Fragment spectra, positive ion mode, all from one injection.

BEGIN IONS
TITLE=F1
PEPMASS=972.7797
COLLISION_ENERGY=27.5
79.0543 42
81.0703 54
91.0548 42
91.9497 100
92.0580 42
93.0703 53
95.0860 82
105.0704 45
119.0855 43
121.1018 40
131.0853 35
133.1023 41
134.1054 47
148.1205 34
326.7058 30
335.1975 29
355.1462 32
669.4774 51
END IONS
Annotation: Best ion formula, uncertain: C59H107NO7P+. Confidence 0.55. Retention time: 19.2 min.
Fragment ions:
  79.0543 = C6H7+
  81.0703 = C6H9+
  91.0548 = C7H7+
  93.0703 = C7H9+
  95.0860 = C7H11+
  105.0704 = C8H9+
  119.0855 = C9H11+
  121.1018 = C9H13+
  131.0853 = C10H11+
  133.1023 = C10H13+
  335.1975 = C16H32O5P+
  355.1462 = C21H24O3P+

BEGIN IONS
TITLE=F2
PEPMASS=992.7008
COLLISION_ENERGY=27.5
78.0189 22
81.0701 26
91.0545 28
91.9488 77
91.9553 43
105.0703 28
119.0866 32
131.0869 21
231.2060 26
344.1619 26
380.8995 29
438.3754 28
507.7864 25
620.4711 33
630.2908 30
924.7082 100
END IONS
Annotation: By mass alone: 131.0869 C10H11+, 119.0866 C9H11+, 105.0703 C8H9+, 91.0545 C7H7+, 81.0701 C6H9+. Retention time: 19.3 min.

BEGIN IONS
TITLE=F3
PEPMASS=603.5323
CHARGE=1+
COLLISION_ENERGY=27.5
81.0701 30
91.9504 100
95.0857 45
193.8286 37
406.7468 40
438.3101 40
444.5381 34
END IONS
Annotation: Best ion formula, uncertain: C39H71O4+. This scan alone may not settle the call. Much of the strong signal is not assigned to this ion. Retention time: 19.1 min.

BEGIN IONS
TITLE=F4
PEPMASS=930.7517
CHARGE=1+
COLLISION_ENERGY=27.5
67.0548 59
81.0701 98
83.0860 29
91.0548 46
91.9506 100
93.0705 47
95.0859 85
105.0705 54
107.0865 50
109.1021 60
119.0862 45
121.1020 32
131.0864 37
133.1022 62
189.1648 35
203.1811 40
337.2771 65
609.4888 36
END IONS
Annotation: Best ion formula, uncertain: C60H100NO6+. Confidence 0.58. Retention time: 19.2 min.
Fragment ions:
  67.0548 = C5H7+
  81.0701 = C6H9+
  83.0860 = C6H11+
  91.0548 = C7H7+
  93.0705 = C7H9+
  95.0859 = C7H11+
  105.0705 = C8H9+
  107.0865 = C8H11+
  109.1021 = C8H13+
  119.0862 = C9H11+
  121.1020 = C9H13+
  131.0864 = C10H11+
  133.1022 = C10H13+
  189.1648 = C14H21+
  203.1811 = C15H23+
  609.4888 = C40H65O4+

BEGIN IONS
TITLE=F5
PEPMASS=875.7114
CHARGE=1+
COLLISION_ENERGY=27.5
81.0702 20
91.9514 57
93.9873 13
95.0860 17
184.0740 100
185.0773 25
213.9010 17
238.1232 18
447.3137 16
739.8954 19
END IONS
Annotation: By mass alone: 95.0860 C7H11+, 81.0702 C6H9+. Retention time: 19.1 min.

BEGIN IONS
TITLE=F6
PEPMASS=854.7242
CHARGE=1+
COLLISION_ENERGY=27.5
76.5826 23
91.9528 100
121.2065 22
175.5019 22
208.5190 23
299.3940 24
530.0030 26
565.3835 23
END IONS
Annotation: Composition C54H96NO6+; not identified further. This scan alone may not settle the call. Much of the strong signal is not assigned to this ion. Retention time: 19.2 min.

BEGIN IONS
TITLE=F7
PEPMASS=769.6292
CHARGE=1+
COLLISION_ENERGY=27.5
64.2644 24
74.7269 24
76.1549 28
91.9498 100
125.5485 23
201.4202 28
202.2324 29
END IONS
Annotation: Best ion formula, uncertain: C47H86NaO6+. This scan alone may not settle the call. Much of the strong signal is not assigned to this ion. Retention time: 19.2 min.

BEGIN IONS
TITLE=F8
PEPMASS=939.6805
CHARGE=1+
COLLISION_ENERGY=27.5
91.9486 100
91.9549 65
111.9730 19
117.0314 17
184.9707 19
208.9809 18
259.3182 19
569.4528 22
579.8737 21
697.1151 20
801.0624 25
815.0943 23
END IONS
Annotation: Best ion formula, uncertain: C59H96KO6+. This ion alone may not settle the call. Much of the strong signal is not assigned to this ion. Retention time: 19.2 min.

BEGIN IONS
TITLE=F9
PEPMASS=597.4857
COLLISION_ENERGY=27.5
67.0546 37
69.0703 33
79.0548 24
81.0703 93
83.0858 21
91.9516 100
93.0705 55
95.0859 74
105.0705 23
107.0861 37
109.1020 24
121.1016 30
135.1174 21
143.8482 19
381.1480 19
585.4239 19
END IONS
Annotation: By mass alone: 135.1174 C10H15+, 121.1016 C9H13+, 109.1020 C8H13+, 107.0861 C8H11+, 105.0705 C8H9+, 95.0859 C7H11+, 93.0705 C7H9+, 83.0858 C6H11+, 81.0703 C6H9+, 79.0548 C6H7+, 69.0703 C5H9+, 67.0546 C5H7+. Retention time: 19.1 min.

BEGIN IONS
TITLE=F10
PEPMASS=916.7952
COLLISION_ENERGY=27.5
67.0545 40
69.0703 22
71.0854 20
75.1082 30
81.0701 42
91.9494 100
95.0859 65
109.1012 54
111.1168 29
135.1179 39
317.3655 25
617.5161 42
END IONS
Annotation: Best ion formula, uncertain: C57H106NO7+. This scan alone may not settle the call. Confidence 0.79. Retention time: 19.3 min.
Fragment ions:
  67.0545 = C5H7+
  69.0703 = C5H9+
  71.0854 = C5H11+
  81.0701 = C6H9+
  95.0859 = C7H11+
  109.1012 = C8H13+
  111.1168 = C8H15+
  135.1179 = C10H15+
  617.5161 = C39H69O5+

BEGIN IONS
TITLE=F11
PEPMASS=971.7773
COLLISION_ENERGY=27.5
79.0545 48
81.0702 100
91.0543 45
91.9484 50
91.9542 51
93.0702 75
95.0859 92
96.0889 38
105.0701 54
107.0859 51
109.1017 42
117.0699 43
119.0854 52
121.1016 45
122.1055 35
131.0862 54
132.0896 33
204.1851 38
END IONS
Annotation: Best ion formula, uncertain: C62H103N2O6+. This ion alone may not settle the call. Confidence 0.58. Retention time: 19.1 min.
Fragment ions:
  79.0545 = C6H7+
  81.0702 = C6H9+
  91.0543 = C7H7+
  93.0702 = C7H9+
  95.0859 = C7H11+
  105.0701 = C8H9+
  107.0859 = C8H11+
  109.1017 = C8H13+
  117.0699 = C9H9+
  119.0854 = C9H11+
  121.1016 = C9H13+
  131.0862 = C10H11+

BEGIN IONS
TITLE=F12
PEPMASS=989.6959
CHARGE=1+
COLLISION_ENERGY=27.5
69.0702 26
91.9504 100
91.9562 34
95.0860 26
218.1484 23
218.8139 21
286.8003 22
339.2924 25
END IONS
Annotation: Best ion formula, uncertain: C63H98KO6+. This ion alone may not settle the call. Much of the strong signal is not assigned to this ion. Retention time: 19.2 min.

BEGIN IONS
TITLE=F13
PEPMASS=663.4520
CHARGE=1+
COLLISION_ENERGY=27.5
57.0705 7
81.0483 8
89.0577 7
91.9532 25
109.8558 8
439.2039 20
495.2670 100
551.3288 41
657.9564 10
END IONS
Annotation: Likely Tris(2,4-di-tert-butylphenyl)phosphate, CC(C)(C)c1ccc(OP(=O)(Oc2ccc(C(C)(C)C)cc2C(C)(C)C)Oc2ccc(C(C)(C)C)cc2C(C)(C)C)c(C(C)(C)C)c1 (C42H63O4P, [M+H]+). Confidence 0.75. Retention time: 19.1 min.
Fragment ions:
  57.0705 = C4H9+ (*C(C)(C)C)
  439.2039 = C26H32O4P+
  495.2670 = C30H40O4P+ loss of C12H24
  551.3288 = C34H48O4P+ loss of C8H16
Structure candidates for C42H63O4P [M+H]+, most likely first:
  Tris(2,4-di-tert-butylphenyl)phosphate, CC(C)(C)c1ccc(OP(=O)(Oc2ccc(C(C)(C)C)cc2C(C)(C)C)Oc2ccc(C(C)(C)C)cc2C(C)(C)C)c(C(C)(C)C)c1 (75%)
  tris(3,5-ditert-butylphenyl) phosphate, CC(C)(C)c1cc(OP(=O)(Oc2cc(C(C)(C)C)cc(C(C)(C)C)c2)Oc2cc(C(C)(C)C)cc(C(C)(C)C)c2)cc(C(C)(C)C)c1 (4%)
  none of these (21%)

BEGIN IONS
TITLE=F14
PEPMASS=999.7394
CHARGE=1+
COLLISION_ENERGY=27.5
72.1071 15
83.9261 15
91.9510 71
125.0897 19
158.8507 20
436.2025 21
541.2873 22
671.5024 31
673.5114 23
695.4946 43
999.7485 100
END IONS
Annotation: Composition C65H100NaO6+; not identified further. This ion alone may not settle the call. Retention time: 19.3 min.

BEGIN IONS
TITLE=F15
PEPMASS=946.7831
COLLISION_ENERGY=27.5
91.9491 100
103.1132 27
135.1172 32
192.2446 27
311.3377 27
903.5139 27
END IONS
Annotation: Best ion formula, uncertain: C61H104NO6+. This scan alone may not settle the call. Much of the strong signal is not assigned to this ion. Retention time: 19.1 min.

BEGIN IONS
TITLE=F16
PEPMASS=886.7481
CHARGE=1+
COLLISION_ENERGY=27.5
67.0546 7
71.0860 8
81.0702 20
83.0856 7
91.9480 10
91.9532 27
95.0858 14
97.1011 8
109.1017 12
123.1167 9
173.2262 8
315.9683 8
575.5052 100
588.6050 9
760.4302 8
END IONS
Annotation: Best ion formula, uncertain: C55H100NO7+. Retention time: 19.3 min.
Fragment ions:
  67.0546 = C5H7+
  71.0860 = C5H11+
  81.0702 = C6H9+
  83.0856 = C6H11+
  95.0858 = C7H11+
  97.1011 = C7H13+
  109.1017 = C8H13+
  123.1167 = C9H15+
  575.5052 = C37H67O4+

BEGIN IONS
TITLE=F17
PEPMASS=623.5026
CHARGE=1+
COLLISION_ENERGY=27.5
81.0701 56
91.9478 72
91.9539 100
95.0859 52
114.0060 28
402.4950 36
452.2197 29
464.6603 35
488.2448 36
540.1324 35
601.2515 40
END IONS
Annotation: Composition C41H67O4+; not identified further. This scan alone may not settle the call. Much of the strong signal is not assigned to this ion. Retention time: 19.1 min.

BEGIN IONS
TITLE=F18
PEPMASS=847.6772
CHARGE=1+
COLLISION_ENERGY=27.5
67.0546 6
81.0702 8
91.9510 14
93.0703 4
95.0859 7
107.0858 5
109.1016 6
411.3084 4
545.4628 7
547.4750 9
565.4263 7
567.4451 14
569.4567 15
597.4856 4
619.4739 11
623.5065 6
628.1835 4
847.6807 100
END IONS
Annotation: Best ion formula, uncertain: C53H92NaO6+. Retention time: 19.3 min.
Fragment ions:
  67.0546 = C5H7+
  81.0702 = C6H9+
  93.0703 = C7H9+
  95.0859 = C7H11+
  107.0858 = C8H11+
  109.1016 = C8H13+
  567.4451 = C37H59O4+
  619.4739 = C39H64NaO4+
  847.6807 = precursor

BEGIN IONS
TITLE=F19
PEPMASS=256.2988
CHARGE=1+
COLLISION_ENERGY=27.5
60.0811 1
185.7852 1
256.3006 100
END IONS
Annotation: Tentatively Trimethyltetradecylammonium, CCCCCCCCCCCCCC[N+](C)(C)C or a related isomer (C17H38N, [M]+). Likely class: Organonitrogen compounds. This scan alone may not settle the call. Confidence 0.54. Retention time: 19.2 min.
Fragment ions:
  60.0811 = C3H10N+ loss of C14H28
  256.3006 = precursor
Structure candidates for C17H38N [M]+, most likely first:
  Trimethyltetradecylammonium, CCCCCCCCCCCCCC[N+](C)(C)C (40%)
  none of these (60%)

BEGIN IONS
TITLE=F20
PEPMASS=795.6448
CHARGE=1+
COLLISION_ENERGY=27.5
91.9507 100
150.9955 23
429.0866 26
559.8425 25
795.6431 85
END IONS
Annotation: Composition C49H88NaO6+; not identified further. This scan alone may not settle the call. Much of the strong signal is not assigned to this ion. Retention time: 19.2 min.

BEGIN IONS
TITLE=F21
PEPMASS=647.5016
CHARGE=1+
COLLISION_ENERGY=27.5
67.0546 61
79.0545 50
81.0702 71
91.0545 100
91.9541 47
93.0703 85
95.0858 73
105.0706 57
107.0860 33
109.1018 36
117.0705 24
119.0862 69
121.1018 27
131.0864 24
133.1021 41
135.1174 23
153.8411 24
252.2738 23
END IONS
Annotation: Likely formula C43H68O5 ([M+H-H2O]+, ion C43H67O4+). This scan alone may not settle the call. Confidence 0.82. Retention time: 19.2 min.
Fragment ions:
  67.0546 = C5H7+
  79.0545 = C6H7+
  81.0702 = C6H9+
  91.0545 = C7H7+
  93.0703 = C7H9+
  95.0858 = C7H11+
  105.0706 = C8H9+
  107.0860 = C8H11+
  109.1018 = C8H13+
  117.0705 = C9H9+
  119.0862 = C9H11+
  121.1018 = C9H13+
  131.0864 = C10H11+
  133.1021 = C10H13+
  135.1174 = C10H15+

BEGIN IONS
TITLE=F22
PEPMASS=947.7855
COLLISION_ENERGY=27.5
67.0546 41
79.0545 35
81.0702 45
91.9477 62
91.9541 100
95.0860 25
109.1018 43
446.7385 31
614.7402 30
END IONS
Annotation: Best ion formula, uncertain: C60H103N2O6+. This ion alone may not settle the call. Retention time: 19.3 min.

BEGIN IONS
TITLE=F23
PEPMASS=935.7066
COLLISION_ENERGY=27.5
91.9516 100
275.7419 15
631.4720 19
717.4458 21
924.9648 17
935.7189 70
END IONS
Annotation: Best ion formula, uncertain: C60H96NaO6+. This ion alone may not settle the call. Much of the strong signal is not assigned to this ion. Retention time: 19.2 min.

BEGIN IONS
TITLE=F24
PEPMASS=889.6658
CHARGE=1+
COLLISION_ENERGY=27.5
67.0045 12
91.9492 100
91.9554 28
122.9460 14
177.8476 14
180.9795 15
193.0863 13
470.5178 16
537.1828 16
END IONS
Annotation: Best ion formula, uncertain: C55H94KO6+. This ion alone may not settle the call. Much of the strong signal is not assigned to this ion. Retention time: 19.3 min.

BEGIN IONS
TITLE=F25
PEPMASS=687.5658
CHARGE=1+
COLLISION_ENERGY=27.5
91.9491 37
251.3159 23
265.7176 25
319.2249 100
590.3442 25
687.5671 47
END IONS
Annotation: Best ion formula, uncertain: C45H76NaO3+. This scan alone may not settle the call. Retention time: 19.2 min.

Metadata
Source: Mus musculus
Instrument: Thermo Q Exactive Orbitrap
Study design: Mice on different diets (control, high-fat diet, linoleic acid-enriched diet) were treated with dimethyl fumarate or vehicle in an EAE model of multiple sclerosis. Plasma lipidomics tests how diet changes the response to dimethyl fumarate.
Treatment: dimethyl fumarate
Medium: high-fat diet
Material: blood plasma
Sample: sample source: Plasma; diet: HFD
Title: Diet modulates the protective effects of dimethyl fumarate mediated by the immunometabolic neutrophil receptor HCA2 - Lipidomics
